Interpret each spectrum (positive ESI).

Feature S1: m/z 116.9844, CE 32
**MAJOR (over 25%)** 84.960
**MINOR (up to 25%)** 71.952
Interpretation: Likely inorganic or metal-containing ion. Confidence 0.65. Elutes at 521 s.

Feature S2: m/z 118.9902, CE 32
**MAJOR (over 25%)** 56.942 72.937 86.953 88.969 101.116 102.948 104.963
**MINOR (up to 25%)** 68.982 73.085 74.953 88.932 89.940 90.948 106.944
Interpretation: Likely inorganic or metal-containing ion. Confidence 0.80. The spectrum may be mixed. Elutes at 515 s.

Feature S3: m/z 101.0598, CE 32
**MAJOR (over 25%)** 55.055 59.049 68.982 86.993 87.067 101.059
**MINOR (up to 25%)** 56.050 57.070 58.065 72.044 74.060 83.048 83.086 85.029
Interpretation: [M+H]+ of C5H8O2; best candidate, uncertain: Acetylacetone, CC(=O)CC(C)=O. The spectrum may be mixed. Elutes at 519 s.

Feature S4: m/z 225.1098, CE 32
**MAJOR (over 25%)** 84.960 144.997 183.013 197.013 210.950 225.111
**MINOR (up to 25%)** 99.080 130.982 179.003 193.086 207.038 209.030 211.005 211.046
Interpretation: Tentative composition C10H18NaO4+. This spectrum alone may not be enough to confirm it. The spectrum may be mixed. Elutes at 517 s.

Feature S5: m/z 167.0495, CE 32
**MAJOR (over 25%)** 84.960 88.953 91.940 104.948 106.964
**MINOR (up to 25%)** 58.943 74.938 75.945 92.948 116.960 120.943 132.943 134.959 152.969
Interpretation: Likely inorganic or metal-containing ion. Confidence 0.80. The spectrum may be mixed. Elutes at 518 s.

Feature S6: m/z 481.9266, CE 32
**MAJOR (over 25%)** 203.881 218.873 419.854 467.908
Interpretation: Likely inorganic or metal-containing ion. Confidence 0.65. Elutes at 519 s.

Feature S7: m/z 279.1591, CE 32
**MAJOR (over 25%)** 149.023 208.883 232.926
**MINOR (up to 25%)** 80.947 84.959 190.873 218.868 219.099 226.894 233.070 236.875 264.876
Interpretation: Ion formula C16H23O4+; adduct and structure open. Much of the strong signal is not assigned to this ion. The spectrum may be mixed. Elutes at 516 s.

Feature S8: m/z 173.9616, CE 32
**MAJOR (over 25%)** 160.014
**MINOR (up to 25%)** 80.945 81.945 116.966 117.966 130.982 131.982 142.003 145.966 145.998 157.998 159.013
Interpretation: Likely inorganic or metal-containing ion. Confidence 0.80. The spectrum may be mixed. Elutes at 515 s.

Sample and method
Species: Homo sapiens
MS platform: Thermo Q Exactive HF-X Orbitrap
Sample: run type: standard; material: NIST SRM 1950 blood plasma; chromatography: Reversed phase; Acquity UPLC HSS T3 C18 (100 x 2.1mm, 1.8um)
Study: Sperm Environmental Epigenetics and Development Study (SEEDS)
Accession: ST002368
